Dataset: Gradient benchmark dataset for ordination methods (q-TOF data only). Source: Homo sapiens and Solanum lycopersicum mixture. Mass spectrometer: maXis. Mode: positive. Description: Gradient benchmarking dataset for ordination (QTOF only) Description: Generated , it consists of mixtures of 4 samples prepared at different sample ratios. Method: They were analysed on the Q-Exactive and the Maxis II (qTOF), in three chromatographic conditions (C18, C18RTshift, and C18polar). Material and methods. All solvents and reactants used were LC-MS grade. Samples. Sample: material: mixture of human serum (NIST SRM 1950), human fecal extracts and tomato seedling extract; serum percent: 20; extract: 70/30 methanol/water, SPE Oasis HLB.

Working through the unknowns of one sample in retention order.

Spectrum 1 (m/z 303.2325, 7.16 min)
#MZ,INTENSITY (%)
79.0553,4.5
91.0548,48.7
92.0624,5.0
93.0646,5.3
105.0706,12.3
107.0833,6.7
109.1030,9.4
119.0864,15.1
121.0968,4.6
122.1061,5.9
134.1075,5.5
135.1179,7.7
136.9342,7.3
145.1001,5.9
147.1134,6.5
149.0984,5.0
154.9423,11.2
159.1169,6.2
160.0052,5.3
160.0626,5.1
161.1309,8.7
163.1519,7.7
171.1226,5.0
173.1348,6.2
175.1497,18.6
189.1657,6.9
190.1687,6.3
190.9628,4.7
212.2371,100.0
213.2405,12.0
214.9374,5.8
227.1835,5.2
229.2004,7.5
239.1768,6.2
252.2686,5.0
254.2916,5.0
Ion formula probably C20H31O2+. May be an in-source fragment. Much of the strong signal is not assigned to this ion.

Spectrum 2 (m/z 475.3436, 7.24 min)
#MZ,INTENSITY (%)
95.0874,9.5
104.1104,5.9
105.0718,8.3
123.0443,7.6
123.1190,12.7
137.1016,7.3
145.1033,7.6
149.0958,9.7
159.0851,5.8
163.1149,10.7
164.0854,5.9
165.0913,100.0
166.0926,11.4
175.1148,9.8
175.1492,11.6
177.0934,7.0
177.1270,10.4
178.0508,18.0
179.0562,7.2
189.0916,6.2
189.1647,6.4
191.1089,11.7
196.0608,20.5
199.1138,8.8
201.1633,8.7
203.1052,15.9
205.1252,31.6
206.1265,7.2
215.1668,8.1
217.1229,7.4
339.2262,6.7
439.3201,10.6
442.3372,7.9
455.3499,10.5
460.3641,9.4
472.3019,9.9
Ion formula C29H47O5+; adduct and structure open.

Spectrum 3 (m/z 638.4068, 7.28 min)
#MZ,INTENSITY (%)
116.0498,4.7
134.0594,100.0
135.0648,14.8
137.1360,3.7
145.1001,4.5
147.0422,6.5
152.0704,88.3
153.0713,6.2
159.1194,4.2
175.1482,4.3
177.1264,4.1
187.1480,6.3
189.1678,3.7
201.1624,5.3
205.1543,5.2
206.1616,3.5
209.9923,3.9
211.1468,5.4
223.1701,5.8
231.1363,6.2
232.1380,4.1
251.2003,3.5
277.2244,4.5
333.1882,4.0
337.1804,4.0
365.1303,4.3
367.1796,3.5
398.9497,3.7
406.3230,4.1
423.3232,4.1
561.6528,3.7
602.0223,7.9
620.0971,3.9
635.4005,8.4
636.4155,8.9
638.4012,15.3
[M+H]+ of C38H55NO7; a weak lead is CNc1ccccc1C(=O)OC1CC2(C)C(O)CC3(C)C(C(=O)CC4C5(C)CCC(O)C(C)(CO)C5CCC43C)C2CC1(C)C=O or something close to it. Class: Prenol lipids.
Possible structures for C38H55NO7 [M+H]+ (probability): CNc1ccccc1C(=O)OC1CC2(C)C(O)CC3(C)C(C(=O)CC4C5(C)CCC(O)C(C)(CO)C5CCC43C)C2CC1(C)C=O 0.25; CNc1ccccc1C(=O)OC1CC2(C)C(O)CC3(C)C4(C)CCC5C(C)(CO)C(O)CCC5(C)C4CC4OC43C2CC1(C)C=O 0.18; other 0.57
Peak assignments: 638.4012 precursor; 337.1804 C22H25O3+; 223.1701 C14H23O2+; 187.1480 C14H19+; 175.1482 C13H19+; 152.0704 C8H10NO2+; 134.0594 C8H8NO+; 116.0498 C8H6N+

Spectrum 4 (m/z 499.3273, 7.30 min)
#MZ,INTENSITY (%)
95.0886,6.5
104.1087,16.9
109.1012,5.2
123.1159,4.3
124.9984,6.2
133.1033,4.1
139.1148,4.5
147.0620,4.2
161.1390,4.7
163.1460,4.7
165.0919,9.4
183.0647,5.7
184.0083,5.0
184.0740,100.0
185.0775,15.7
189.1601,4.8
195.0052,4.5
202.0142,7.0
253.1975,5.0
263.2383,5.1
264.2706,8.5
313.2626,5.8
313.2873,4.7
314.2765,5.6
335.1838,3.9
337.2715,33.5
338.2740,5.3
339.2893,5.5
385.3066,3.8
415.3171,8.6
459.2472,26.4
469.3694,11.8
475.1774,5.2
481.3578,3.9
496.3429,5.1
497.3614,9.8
Losses from the precursor: C6H10O5 to 337.2715. Small ions: 165.0919 C10H13O2+, 109.1012 C8H13+.

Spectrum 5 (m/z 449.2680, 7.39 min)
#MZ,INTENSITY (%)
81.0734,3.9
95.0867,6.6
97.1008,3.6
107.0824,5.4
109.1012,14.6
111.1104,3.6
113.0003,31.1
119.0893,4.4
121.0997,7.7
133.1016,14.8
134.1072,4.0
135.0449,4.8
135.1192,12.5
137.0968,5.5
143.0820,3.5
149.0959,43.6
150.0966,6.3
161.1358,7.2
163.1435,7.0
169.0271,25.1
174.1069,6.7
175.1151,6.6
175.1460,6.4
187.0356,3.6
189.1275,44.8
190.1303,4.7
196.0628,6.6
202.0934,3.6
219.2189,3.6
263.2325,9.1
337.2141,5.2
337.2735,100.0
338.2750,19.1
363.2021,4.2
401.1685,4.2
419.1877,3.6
[M+H]+ of C22H41O7P; a weak lead is CCCCCC=CCC=CCCCCCCCC(=O)OCC(O)COP(=O)(O)OC or something close to it. Class: Glycerophospholipids.
Possible structures for C22H41O7P [M+H]+ (probability): CCCCCC=CCC=CCCCCCCCC(=O)OCC(O)COP(=O)(O)OC 0.34; CCCCCC=CCC=CCCCCCCCC(=O)OC(CO)COP(=O)(O)OC (in silico) 0.05; other 0.61
Peak assignments: 337.2735 C21H37O3+; 337.2141 C16H34O5P+; 189.1275 C13H17O+; 169.0271 C4H10O5P+; 149.0959 C10H13O+; 137.0968 C9H13O+; 135.0449 C8H7O2+; 133.1016 C10H13+; 113.0003 CH6O4P+; 109.1012 C8H13+

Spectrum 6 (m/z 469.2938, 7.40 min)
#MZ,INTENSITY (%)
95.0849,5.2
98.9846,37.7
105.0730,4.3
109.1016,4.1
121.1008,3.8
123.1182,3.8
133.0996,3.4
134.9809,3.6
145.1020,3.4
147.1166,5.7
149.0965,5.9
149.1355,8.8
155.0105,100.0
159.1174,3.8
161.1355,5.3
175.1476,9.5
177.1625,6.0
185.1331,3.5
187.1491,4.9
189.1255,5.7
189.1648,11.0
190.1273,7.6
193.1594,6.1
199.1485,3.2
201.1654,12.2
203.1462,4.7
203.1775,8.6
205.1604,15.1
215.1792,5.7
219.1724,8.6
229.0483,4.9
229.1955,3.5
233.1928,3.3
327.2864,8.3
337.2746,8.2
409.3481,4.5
C22H46O8P+; most likely C22H45O8P as [M+H]+. No structure assigned.
Peak assignments: 337.2746 C21H37O3+; 229.0483 C6H14O7P+; 215.1792 C16H23+; 193.1594 C13H21O+; 189.1648 C14H21+; 187.1491 C14H19+; 175.1476 C13H19+; 155.0105 C3H8O5P+; 149.0965 C10H13O+; 147.1166 C11H15+; 109.1016 C8H13+; 98.9846 H4O4P+; 95.0849 C7H11+

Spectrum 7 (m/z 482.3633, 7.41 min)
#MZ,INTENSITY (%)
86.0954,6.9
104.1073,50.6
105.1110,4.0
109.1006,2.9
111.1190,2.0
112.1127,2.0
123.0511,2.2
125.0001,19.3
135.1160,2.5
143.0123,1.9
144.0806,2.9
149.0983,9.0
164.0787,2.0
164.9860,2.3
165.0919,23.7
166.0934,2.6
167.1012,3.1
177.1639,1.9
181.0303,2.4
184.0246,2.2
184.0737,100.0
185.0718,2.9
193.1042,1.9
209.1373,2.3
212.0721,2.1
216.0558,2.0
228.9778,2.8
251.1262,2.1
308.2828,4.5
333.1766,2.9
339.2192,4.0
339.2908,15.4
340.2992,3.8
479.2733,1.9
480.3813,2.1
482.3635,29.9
Probably LPC O-16:0, C24H52NO6P, as [M+H]+.
Peak assignments: 482.3635 precursor; 339.2908 C21H39O3+; 184.0737 C5H15NO4P+; 165.0919 C10H13O2+; 125.0001 C2H6O4P+; 104.1073 C5H14NO+

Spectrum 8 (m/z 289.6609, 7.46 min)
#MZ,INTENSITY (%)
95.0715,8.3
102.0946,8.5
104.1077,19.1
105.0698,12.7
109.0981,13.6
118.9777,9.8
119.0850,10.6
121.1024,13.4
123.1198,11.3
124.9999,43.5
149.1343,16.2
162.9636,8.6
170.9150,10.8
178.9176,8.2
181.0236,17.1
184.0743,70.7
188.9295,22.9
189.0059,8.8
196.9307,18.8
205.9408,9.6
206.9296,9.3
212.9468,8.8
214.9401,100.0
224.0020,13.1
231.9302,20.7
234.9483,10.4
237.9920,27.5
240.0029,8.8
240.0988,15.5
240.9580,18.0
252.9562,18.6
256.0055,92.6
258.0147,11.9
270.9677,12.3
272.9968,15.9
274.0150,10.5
No confident match or formula.

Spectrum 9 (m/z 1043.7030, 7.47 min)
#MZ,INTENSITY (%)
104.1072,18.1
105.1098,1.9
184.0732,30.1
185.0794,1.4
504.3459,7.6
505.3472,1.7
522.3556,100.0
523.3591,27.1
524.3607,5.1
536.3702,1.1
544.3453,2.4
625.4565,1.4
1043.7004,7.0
Ion formula C52H105N2O14P2+; adduct and structure open. Much of the strong signal is not assigned to this ion.

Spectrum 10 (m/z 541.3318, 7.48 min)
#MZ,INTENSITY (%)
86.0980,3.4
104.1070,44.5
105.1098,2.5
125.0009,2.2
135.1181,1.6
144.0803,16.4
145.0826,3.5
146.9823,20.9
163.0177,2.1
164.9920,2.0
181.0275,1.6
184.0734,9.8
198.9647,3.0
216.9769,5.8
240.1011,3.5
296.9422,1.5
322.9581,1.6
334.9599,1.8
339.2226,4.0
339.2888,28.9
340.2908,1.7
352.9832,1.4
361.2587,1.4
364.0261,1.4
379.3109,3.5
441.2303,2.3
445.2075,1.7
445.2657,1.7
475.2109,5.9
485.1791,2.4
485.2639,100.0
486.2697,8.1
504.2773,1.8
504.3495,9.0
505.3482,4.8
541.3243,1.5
Small ions: 144.0803 C10H10N+, 104.1070 C5H14NO+. Possible markers: 104.1070 (choline).

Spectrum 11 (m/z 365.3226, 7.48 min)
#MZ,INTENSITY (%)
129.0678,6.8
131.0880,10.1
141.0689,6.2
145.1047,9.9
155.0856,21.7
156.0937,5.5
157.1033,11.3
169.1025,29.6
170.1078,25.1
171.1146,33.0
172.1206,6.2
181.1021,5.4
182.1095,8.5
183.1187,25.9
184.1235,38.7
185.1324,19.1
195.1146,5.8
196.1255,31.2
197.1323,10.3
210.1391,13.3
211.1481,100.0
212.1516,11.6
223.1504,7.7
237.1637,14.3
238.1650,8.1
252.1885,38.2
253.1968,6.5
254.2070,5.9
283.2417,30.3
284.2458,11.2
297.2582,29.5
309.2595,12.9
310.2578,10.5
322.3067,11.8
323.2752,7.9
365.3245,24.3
Ion formula probably C27H41+.
Possible structures (probability): Cc1cc2c(c3c1C(C(C)CCCC(C)C)CC3)CCC1CC(O)CCC21C as [M+H-H2O]+ 0.09; Cc1c2c(cc3c1CCC1(C)C3CCC1C(C)CCCC(C)C)C=CCC2 as [M+H]+ 0.05; other 0.86
Peak assignments: 365.3245 precursor; 323.2752 C24H35+ (loss of C3H6); 309.2595 C23H33+ (loss of C4H8); 297.2582 C22H33+ (loss of C5H8); 283.2417 C21H31+ (loss of C6H10); 253.1968 C19H25+; 252.1885 C19H24+•; 237.1637 C18H21+; 211.1481 C16H19+; 197.1323 C15H17+; 196.1255 C15H16+•; 185.1324 C14H17+; 181.1021 C14H13+; 155.0856 C12H11+

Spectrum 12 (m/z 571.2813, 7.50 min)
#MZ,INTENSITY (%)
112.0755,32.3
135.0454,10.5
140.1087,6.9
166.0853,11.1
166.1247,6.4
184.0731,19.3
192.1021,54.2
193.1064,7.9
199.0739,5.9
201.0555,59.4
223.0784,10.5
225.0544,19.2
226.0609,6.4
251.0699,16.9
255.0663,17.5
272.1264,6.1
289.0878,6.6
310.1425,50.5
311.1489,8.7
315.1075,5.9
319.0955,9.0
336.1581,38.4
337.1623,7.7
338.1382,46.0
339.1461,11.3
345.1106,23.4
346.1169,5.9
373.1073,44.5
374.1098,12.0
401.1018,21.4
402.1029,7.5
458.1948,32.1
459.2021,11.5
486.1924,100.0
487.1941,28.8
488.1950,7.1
[M+H]+ of C34H38N2O6; a weak lead is O=C(C1C=CC(c2ccc3c(c2)OCO3)C(C=Cc2ccc3c(c2)OCO3)C1C(=O)N1CCCCC1)N1CCCCC1 or something close to it. Class: Benzodioxoles.
Possible structures for C34H38N2O6 [M+H]+ (probability): O=C(C1C=CC(c2ccc3c(c2)OCO3)C(C=Cc2ccc3c(c2)OCO3)C1C(=O)N1CCCCC1)N1CCCCC1 0.16; O=C(C1C=CC(c2ccc3c(c2)OCO3)C(C(=O)N2CCCCC2)C1C=Cc1ccc2c(c1)OCO2)N1CCCCC1 0.13; Pipercyclobutanamide A(rel), O=C(C=CC1C(C=Cc2ccc3c(c2)OCO3)C(C(=O)N2CCCCC2)C1c1ccc2c(c1)OCO2)N1CCCCC1 0.05; O=C(C=CC1C(c2ccc3c(c2)OCO3)C=CC(C(=O)N2CCCCC2)C1c1ccc2c(c1)OCO2)N1CCCCC1 0.05; O=C(C1C(C=Cc2ccc3c(c2)OCO3)C(C=Cc2ccc3c(c2)OCO3)C1C(=O)N1CCCCC1)N1CCCCC1 0.03; other 0.58
Peak assignments: 486.1924 C29H28NO6+ (loss of C5H11N); 459.2021 C28H29NO5+•; 458.1948 C28H28NO5+; 401.1018 C24H17O6+; 373.1073 C23H17O5+; 339.1461 C20H21NO4+•; 338.1382 C20H20NO4+; 336.1581 C21H22NO3+; 319.0955 C20H15O4+; 311.1489 C16H23O6+; 310.1425 C16H22O6+•; 289.0878 C19H13O3+; 255.0663 C15H11O4+; 251.0699 C16H11O3+; 225.0544 C14H9O3+; 201.0555 C12H9O3+; 192.1021 C11H14NO2+; 184.0731 C9H12O4+•; 112.0755 C6H10NO+

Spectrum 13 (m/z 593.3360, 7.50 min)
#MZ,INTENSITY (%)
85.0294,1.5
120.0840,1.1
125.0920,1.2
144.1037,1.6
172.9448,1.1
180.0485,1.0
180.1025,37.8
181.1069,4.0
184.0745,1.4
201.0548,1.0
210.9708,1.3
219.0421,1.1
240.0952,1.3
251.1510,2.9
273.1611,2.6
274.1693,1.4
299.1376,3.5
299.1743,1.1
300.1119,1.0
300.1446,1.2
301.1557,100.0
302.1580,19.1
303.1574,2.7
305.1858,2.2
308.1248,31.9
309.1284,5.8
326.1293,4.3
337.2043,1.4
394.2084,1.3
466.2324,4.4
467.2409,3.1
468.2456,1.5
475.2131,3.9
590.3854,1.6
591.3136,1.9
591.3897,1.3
C33H45N4O6+; most likely C33H44N4O6 as [M+H]+. No structure assigned. Class: Tetrapyrroles and derivatives.
Possible structures for C33H44N4O6 [M+H]+ (probability): Urobilinogen, CCC1=C(C)C(Cc2[nH]c(Cc3[nH]c(CC4NC(=O)C(C)=C4CC)c(C)c3CCC(=O)O)c(CCC(=O)O)c2C)NC1=O 0.30; other 0.70
Peak assignments: 466.2324 C26H32N3O5+; 326.1293 C21H16N3O+; 308.1248 C14H18N3O5+; 301.1557 C17H21N2O3+; 180.1025 C10H14NO2+

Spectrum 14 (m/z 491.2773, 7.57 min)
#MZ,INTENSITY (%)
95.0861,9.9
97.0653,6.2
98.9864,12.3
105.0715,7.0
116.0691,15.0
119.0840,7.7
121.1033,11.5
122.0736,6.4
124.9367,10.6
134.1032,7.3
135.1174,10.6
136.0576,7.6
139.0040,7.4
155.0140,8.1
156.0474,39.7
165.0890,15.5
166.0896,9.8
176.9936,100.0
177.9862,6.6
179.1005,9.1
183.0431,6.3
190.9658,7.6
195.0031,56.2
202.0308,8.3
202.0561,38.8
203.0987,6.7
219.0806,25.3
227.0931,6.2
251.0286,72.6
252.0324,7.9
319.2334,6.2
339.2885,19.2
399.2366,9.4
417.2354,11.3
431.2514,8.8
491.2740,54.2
Ion formula probably C22H45NaO8P+. This ion alone may not settle the call.

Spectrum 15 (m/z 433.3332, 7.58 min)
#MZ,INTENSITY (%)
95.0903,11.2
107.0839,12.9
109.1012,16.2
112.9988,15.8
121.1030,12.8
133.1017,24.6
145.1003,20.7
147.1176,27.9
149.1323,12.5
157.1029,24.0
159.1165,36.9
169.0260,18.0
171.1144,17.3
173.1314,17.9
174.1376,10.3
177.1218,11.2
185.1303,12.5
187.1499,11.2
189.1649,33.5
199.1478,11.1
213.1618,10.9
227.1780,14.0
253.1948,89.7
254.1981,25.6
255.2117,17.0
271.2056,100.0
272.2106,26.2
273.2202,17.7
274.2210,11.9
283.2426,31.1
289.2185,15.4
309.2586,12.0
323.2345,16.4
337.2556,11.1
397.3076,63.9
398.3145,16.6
Ion formula C27H45O4+; adduct and structure open.

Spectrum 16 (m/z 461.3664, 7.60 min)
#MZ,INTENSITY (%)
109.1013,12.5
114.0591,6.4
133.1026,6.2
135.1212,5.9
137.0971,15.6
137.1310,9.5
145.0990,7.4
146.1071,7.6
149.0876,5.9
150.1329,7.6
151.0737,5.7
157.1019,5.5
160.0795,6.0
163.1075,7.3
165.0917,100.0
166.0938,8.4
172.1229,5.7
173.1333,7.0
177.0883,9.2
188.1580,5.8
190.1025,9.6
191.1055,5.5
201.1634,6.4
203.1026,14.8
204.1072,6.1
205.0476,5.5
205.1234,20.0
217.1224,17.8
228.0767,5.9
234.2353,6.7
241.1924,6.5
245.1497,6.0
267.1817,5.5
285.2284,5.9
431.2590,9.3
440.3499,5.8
Ion formula probably C29H49O4+. A better scan would help confirm this.
Possible structures for C29H48O4 [M+H]+ (probability): 13'-carboxy-alpha-tocopherol, Cc1c(C)c2c(c(C)c1O)CCC(C)(CCCC(C)CCCC(C)CCCC(C)C(=O)O)O2 0.30; other 0.70
Peak assignments: 217.1224 C14H17O2+; 205.1234 C13H17O2+; 201.1634 C15H21+; 173.1333 C13H17+; 165.0917 C10H13O2+; 157.1019 C12H13+; 137.0971 C9H13O+; 109.1013 C8H13+
